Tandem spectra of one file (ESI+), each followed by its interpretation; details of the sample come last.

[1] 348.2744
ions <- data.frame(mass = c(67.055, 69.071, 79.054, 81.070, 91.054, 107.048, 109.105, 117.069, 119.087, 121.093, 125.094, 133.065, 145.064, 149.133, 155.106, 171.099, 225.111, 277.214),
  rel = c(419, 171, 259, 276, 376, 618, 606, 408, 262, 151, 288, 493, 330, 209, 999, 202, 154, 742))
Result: Ion C18H38NO5+, likely [M+NH4]+ of C18H34O5; structure open. Eluted at 5.2 min.

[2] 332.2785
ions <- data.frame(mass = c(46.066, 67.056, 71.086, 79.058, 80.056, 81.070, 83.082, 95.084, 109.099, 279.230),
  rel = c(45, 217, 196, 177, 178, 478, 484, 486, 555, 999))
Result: Ion formula C18H38NO4+; adduct and structure open. A better scan would help confirm this. Eluted at 5.3 min.

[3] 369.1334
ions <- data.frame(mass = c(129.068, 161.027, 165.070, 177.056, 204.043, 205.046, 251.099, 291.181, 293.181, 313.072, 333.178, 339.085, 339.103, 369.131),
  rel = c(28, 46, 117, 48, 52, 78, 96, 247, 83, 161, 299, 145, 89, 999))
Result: Ion formula C21H21O6+; adduct and structure open. A better scan would help confirm this. Eluted at 5.2 min.

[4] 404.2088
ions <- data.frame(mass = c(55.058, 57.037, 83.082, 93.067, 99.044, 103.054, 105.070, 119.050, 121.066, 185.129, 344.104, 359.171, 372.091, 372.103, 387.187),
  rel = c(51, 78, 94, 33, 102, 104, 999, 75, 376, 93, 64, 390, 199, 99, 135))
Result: Best ion formula, uncertain: C23H26N5O2+. Eluted at 5.2 min.

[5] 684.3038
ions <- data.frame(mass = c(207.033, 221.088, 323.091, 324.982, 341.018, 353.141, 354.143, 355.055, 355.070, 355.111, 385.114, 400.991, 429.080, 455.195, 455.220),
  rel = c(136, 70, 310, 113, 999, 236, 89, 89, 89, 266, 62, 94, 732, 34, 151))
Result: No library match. Ranked ion formulas (unconfirmed): C36H46NO12+ (95% of fragment height). Eluted at 5.2 min.

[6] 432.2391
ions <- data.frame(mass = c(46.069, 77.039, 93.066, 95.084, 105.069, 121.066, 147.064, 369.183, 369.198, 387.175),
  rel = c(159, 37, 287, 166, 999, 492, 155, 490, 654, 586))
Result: Best ion formula, uncertain: C24H34NO6+. A better scan would help confirm this. Eluted at 5.2 min.

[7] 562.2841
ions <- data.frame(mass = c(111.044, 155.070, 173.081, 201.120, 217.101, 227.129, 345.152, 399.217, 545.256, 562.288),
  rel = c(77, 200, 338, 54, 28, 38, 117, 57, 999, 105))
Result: Best ion formula, uncertain: C26H44NO12+. Eluted at 5.2 min.

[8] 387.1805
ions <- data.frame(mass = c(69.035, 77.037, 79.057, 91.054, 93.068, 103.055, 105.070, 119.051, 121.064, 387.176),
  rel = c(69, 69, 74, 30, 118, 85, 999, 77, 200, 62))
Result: Tentatively Cc1ccc(C2OC3COC(c4ccc(C)cc4)OC3C(C(O)CO)O2)cc1 (C22H26O6, [M+H]+). Eluted at 5.2 min.
Structure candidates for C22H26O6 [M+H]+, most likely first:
Cc1ccc(C2OC3COC(c4ccc(C)cc4)OC3C(C(O)CO)O2)cc1 (50%)
Cc1ccc(C2OCC(C3OC(c4ccc(C)cc4)OC3C(O)CO)O2)cc1 (5%)
Cc1ccc(C2OCC(C(O)C(O)C3COC(c4ccc(C)cc4)O3)O2)cc1 (4%)
none of these (41%)

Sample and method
MS platform: TripleTOF 5600
Method: positive mode, TripleTOF 5600
Run type: pooled QC
Study: Nitrogen deposition soil samples
